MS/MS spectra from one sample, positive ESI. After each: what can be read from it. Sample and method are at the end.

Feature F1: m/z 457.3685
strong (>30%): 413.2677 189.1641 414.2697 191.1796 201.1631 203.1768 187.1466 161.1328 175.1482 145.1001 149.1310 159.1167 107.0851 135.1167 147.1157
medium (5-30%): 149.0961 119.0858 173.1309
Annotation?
Likely formula C30H48O3 ([M+H]+, ion C30H49O3+). Eluted at 6.4 min.
Peak assignments: 107.0851 C8H11+; 119.0858 C9H11+; 135.1167 C10H15+; 145.1001 C11H13+; 147.1157 C11H15+; 149.0961 C10H13O+; 159.1167 C12H15+; 161.1328 C12H17+; 175.1482 C13H19+; 189.1641 C14H21+; 191.1796 C14H23+; 201.1631 C15H21+

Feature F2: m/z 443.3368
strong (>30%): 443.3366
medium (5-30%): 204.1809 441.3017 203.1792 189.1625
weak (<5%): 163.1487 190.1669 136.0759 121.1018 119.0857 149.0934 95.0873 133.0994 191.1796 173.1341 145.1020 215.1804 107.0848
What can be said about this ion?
Small ions: 163.1487 C12H19+, 136.0759 C8H10NO+, 121.1018 C9H13+, 119.0857 C9H11+, 107.0848 C8H11+. Commonly read as 136.0759 (tyrosine immonium), though other structures fit. Eluted at 8.1 min.

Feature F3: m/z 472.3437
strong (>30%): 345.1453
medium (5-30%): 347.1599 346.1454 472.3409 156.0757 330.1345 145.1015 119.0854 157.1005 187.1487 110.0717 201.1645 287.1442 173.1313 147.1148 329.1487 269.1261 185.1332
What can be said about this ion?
Small ions: 157.1005 C12H13+, 156.0757 C6H10N3O2+, 145.1015 C11H13+, 119.0854 C9H11+. Eluted at 4.9 min.

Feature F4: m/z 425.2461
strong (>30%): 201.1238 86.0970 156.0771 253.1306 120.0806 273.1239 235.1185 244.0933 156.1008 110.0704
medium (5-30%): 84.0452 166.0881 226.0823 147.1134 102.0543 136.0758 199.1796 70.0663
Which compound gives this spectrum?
Small ions: 136.0758 C8H10NO+, 120.0806 C8H10N+, 110.0704 C5H8N3+, 102.0543 C4H8NO2+, 86.0970 C5H12N+, 84.0452 C4H6NO+. Commonly read as 136.0758 (tyrosine immonium), 120.0806 (phenylalanine immonium), 110.0704 (histidine immonium), though other structures fit. Eluted at 4.0 min.

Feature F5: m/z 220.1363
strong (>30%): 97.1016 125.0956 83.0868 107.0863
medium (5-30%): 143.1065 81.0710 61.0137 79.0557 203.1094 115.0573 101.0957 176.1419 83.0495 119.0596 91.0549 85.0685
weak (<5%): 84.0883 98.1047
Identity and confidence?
Tentative composition C10H22NO2S+. The call may need more than this one scan. Eluted at 4.3 min.
Peak assignments: 83.0495 C5H7O+; 91.0549 C7H7+; 97.1016 C7H13+; 101.0957 C6H13O+; 107.0863 C8H11+; 115.0573 C6H11S+; 125.0956 C8H13O+ (C2H9NOS lost); 143.1065 C8H15O2+ (C2H7NS lost); 203.1094 C10H19O2S+ (NH3 lost)

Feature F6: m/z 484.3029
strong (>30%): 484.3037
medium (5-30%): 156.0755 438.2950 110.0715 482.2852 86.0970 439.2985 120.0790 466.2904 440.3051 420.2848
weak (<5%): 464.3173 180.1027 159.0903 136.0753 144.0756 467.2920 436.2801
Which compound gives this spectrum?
Precursor loses H2O to 466.2904, CH2O2 to 438.2950, CH2O2 + H2O to 420.2848. Small ions: 144.0756 C5H10N3O2+, 86.0970 C5H12N+. Commonly read as 86.0970 (leucine or isoleucine immonium), though other structures fit. Eluted at 4.4 min.

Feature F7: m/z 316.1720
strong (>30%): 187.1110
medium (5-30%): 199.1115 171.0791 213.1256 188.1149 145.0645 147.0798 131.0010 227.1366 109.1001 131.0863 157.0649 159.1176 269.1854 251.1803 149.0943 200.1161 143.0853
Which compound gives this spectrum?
Small ions: 143.0853 C11H11+, 109.1001 C8H13+. Eluted at 6.8 min.

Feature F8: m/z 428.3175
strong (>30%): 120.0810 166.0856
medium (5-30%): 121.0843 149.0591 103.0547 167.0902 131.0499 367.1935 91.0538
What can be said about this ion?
A weak lead: FA 18:2 amide of phenylalanine, C27H41NO3, [M+H]+. Eluted at 8.4 min.
Peak assignments: 91.0538 C7H7+; 103.0547 C8H7+; 120.0810 C8H10N+; 131.0499 C9H7O+; 149.0591 C9H9O2+; 166.0856 C9H12NO2+

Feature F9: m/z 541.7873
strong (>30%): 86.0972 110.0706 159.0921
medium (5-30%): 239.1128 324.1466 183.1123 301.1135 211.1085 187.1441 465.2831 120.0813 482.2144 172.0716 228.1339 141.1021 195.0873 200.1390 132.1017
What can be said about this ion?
Small ions: 120.0813 C8H10N+, 110.0706 C5H8N3+, 86.0972 C5H12N+. Commonly read as 120.0813 (phenylalanine immonium), 110.0706 (histidine immonium), 86.0972 (leucine or isoleucine immonium), though other structures fit. Eluted at 4.3 min.

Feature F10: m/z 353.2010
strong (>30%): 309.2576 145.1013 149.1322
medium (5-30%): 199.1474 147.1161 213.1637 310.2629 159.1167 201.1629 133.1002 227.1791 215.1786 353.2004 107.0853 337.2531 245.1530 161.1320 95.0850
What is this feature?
Small ions: 161.1320 C12H17+, 159.1167 C12H15+, 149.1322 C11H17+, 147.1161 C11H15+, 145.1013 C11H13+, 133.1002 C10H13+, 107.0853 C8H11+, 95.0850 C7H11+. Eluted at 6.2 min.

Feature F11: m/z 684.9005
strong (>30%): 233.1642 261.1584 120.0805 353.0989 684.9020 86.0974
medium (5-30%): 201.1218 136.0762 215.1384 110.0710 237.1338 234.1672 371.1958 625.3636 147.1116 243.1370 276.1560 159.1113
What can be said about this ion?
Small ions: 147.1116 C6H15N2O2+, 136.0762 C8H10NO+, 120.0805 C8H10N+. Commonly read as 136.0762 (tyrosine immonium), 120.0805 (phenylalanine immonium), though other structures fit. Eluted at 4.4 min.

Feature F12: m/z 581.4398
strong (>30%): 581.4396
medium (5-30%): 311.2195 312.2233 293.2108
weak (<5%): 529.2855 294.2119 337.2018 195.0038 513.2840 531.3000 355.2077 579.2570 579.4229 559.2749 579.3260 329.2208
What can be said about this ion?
Likely formula C32H62O7 ([M+Na]+, ion C32H62NaO7+). This ion alone may not settle the call. Eluted at 7.2 min.
Peak assignments: 293.2108 C18H29O3+; 355.2077 C17H32NaO6+; 581.4396 C32H62NaO7+ (precursor)

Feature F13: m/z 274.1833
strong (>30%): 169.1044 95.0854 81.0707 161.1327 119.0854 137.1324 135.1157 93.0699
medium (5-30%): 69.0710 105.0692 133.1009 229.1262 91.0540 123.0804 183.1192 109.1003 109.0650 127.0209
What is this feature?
Tentative composition C14H28NO2S+. Eluted at 5.3 min.
Peak assignments: 81.0707 C6H9+; 91.0540 C7H7+; 93.0699 C7H9+; 95.0854 C7H11+; 105.0692 C8H9+; 109.0650 C7H9O+; 109.1003 C8H13+; 119.0854 C9H11+; 123.0804 C8H11O+; 127.0209 C6H7OS+; 133.1009 C10H13+; 135.1157 C10H15+; 137.1324 C10H17+; 161.1327 C12H17+; 169.1044 C10H17S+; 183.1192 C11H19S+ (C3H9NO2 lost); 229.1262 C12H21O2S+ (C2H7N lost)

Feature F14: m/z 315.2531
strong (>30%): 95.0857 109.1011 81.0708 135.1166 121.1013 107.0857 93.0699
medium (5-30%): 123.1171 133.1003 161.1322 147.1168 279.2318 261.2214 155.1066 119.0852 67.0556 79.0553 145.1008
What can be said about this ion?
Likely formula C18H34O4 ([M+H]+, ion C18H35O4+). Eluted at 6.1 min.
Ranked candidates for C18H34O4 [M+H]+: 18-hydroxy-(9,10)-epoxy-octadecanoate, O=C(O)CCCCCCCC1OC1CCCCCCCCO 11%; not listed 89%
Peak assignments: 93.0699 C7H9+; 95.0857 C7H11+; 107.0857 C8H11+; 109.1011 C8H13+; 119.0852 C9H11+; 121.1013 C9H13+; 123.1171 C9H15+; 133.1003 C10H13+; 135.1166 C10H15+; 145.1008 C11H13+; 147.1168 C11H15+; 155.1066 C9H15O2+; 161.1322 C12H17+; 261.2214 C18H29O+ (3 H2O lost); 279.2318 C18H31O2+ (2 H2O lost)

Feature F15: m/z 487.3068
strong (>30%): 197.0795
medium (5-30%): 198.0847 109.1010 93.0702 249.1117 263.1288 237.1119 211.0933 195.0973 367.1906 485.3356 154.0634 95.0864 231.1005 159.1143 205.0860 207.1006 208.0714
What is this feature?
Tentative composition C29H43O6+. Eluted at 8.3 min.
Peak assignments: 93.0702 C7H9+; 109.1010 C8H13+; 197.0795 C10H13O4+; 205.0860 C12H13O3+; 207.1006 C12H15O3+; 231.1005 C14H15O3+; 237.1119 C13H17O4+; 249.1117 C14H17O4+; 263.1288 C15H19O4+

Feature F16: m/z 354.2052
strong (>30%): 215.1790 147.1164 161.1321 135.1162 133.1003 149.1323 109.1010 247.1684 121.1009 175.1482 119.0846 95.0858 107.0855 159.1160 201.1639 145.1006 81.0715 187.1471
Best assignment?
Tentative composition C20H29NNaO3+. This ion alone may not settle the call. Eluted at 6.7 min.
Peak assignments: 95.0858 C7H11+; 107.0855 C8H11+; 109.1010 C8H13+; 119.0846 C9H11+; 121.1009 C9H13+; 133.1003 C10H13+; 135.1162 C10H15+; 145.1006 C11H13+; 147.1164 C11H15+; 149.1323 C11H17+; 159.1160 C12H15+; 161.1321 C12H17+; 175.1482 C13H19+; 187.1471 C14H19+; 201.1639 C15H21+; 215.1790 C16H23+; 247.1684 C16H23O2+

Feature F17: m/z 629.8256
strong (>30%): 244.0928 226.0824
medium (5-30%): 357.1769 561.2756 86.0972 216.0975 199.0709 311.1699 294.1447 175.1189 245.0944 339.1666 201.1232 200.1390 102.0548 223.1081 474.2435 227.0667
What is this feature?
Small ions: 102.0548 C4H8NO2+, 86.0972 C5H12N+. Commonly read as 86.0972 (leucine or isoleucine immonium), though other structures fit. Eluted at 3.9 min.

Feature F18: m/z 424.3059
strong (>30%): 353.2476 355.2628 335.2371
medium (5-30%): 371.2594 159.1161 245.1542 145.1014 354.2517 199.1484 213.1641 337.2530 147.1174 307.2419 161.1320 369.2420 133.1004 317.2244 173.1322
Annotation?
[M+NH4]+ of C24H38O5; a weak lead is 3-alpha-7-beta-12-keto, CC(CCC(=O)O)C1CCC2C3C(O)CC4CC(O)CCC4(C)C3CC(=O)C12C or something close to it. Likely class: Steroids and steroid derivatives. Eluted at 5.5 min.
Ranked candidates for C24H38O5 [M+NH4]+: 3-alpha-7-beta-12-keto, CC(CCC(=O)O)C1CCC2C3C(O)CC4CC(O)CCC4(C)C3CC(=O)C12C 32%; not listed 68%
Peak assignments: 133.1004 C10H13+; 145.1014 C11H13+; 147.1174 C11H15+; 159.1161 C12H15+; 161.1320 C12H17+; 173.1322 C13H17+; 199.1484 C15H19+; 213.1641 C16H21+; 307.2419 C23H31+; 335.2371 C24H31O+ (H11NO4 lost); 353.2476 C24H33O2+ (H9NO3 lost); 371.2594 C24H35O3+ (2 H2O + NH3 lost)

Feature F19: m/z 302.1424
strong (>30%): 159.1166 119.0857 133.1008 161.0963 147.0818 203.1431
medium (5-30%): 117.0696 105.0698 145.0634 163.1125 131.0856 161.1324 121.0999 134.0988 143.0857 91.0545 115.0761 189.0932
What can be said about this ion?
Small ions: 161.1324 C12H17+, 159.1166 C12H15+, 143.0857 C11H11+, 133.1008 C10H13+, 131.0856 C10H11+, 119.0857 C9H11+, 117.0696 C9H9+, 115.0761 C6H11O2+, 105.0698 C8H9+, 91.0545 C7H7+. Commonly read as 91.0545 (benzyl or tropylium), though other structures fit. Formula candidates: C14H24NO4S+ (77% of fragment height). Eluted at 4.1 min.

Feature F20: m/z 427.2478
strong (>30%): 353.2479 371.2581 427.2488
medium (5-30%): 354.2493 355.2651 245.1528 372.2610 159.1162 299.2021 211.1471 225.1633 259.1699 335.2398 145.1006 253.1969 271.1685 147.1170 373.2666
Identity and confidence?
[M+Na]+ of C24H36O5; probably 3a-7,12-diketo-cholanic-acid, CC(CCC(=O)O)C1CCC2C3C(=O)CC4CC(O)CCC4(C)C3CC(=O)C12C or a near isomer. Likely class: Steroids and steroid derivatives. This ion alone may not settle the call. Eluted at 5.3 min.
Peak assignments: 145.1006 C11H13+; 147.1170 C11H15+; 159.1162 C12H15+; 211.1471 C16H19+; 225.1633 C17H21+; 245.1528 C16H21O2+; 259.1699 C17H23O2+; 271.1685 C18H23O2+; 353.2479 C24H33O2+ (H3NaO3 lost); 427.2488 C24H36NaO5+ (precursor)

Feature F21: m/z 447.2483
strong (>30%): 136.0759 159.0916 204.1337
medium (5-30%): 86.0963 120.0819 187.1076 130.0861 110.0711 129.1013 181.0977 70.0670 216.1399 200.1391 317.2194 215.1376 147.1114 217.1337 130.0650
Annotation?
Small ions: 159.0916 C10H11N2+, 136.0759 C8H10NO+, 130.0650 C9H8N+, 86.0963 C5H12N+. Commonly read as 159.0916 (tryptophan immonium), 136.0759 (tyrosine immonium), 86.0963 (leucine or isoleucine immonium), though other structures fit. Eluted at 4.0 min.

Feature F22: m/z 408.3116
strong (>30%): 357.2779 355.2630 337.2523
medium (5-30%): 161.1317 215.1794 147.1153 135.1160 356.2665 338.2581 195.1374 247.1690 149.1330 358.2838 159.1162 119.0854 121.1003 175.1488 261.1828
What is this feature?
The ion is C24H42NO4+. Likely class: Steroids and steroid derivatives. Eluted at 6.6 min.
Peak assignments: 119.0854 C9H11+; 121.1003 C9H13+; 135.1160 C10H15+; 149.1330 C11H17+; 159.1162 C12H15+; 161.1317 C12H17+; 175.1488 C13H19+; 195.1374 C12H19O2+; 215.1794 C16H23+; 247.1690 C16H23O2+; 337.2523 C24H33O+ (H9NO3 lost); 355.2630 C24H35O2+ (2 H2O + NH3 lost)

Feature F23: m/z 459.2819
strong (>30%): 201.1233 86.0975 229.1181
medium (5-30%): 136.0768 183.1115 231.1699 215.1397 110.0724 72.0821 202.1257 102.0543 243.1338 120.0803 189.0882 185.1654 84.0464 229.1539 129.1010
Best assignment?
Likely formula C21H38N4O7 ([M+H]+, ion C21H39N4O7+). Eluted at 3.9 min.
Peak assignments: 102.0543 C4H8NO2+; 120.0803 C8H10N+; 183.1115 C9H15N2O2+; 185.1654 C10H21N2O+; 189.0882 C10H11N3O+•; 201.1233 C9H17N2O3+; 215.1397 C10H19N2O3+; 229.1181 C10H17N2O4+; 229.1539 C11H21N2O3+; 231.1699 C11H23N2O3+; 243.1338 C11H19N2O4+

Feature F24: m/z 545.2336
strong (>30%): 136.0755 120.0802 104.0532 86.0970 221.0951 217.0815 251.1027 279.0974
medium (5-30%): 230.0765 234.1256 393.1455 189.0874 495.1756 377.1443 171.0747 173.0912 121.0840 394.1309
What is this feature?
Small ions: 173.0912 C7H13N2O3+, 120.0802 C8H10N+, 86.0970 C5H12N+. Commonly read as 120.0802 (phenylalanine immonium), 86.0970 (leucine or isoleucine immonium), though other structures fit. Eluted at 4.5 min.

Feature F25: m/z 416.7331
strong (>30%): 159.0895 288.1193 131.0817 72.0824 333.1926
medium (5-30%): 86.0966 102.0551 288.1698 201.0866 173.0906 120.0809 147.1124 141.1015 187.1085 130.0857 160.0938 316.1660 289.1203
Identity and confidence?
Small ions: 147.1124 C6H15N2O2+, 120.0809 C8H10N+, 102.0551 C4H8NO2+, 86.0966 C5H12N+. Commonly read as 120.0809 (phenylalanine immonium), 86.0966 (leucine or isoleucine immonium), though other structures fit. Eluted at 3.8 min.

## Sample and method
Organism: Mus musculus
Mass spectrometer: maXis
Preparation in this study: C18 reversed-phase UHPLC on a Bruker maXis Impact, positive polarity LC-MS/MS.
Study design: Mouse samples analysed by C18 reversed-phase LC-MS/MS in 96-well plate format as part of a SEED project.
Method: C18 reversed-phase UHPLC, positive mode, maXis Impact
Data set: SEED - select analysis files
